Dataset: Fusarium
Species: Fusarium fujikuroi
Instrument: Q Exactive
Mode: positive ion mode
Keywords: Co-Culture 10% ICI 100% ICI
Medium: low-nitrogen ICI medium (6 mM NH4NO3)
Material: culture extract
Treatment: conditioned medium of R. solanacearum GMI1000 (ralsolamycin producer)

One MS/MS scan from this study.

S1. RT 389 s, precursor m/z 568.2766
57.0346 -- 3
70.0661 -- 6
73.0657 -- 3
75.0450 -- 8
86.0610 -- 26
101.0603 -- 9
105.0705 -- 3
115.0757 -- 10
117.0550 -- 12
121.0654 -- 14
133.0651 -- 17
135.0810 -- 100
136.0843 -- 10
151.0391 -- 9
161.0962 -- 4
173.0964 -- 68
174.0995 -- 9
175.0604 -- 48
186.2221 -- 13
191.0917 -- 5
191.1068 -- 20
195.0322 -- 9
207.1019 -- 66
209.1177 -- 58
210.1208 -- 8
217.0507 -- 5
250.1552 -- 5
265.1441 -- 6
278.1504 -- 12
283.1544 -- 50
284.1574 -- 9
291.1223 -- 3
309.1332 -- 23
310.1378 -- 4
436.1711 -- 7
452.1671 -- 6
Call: Fragments with one fitting formula: 117.0550 C5H9O3+, 115.0757 C6H11O2+, 101.0603 C5H9O2+, 86.0610 C4H8NO+, 75.0450 C3H7O2+, 70.0661 C4H8N+. Tentative formulas, best first: C28H42NO11+, score 0.35.
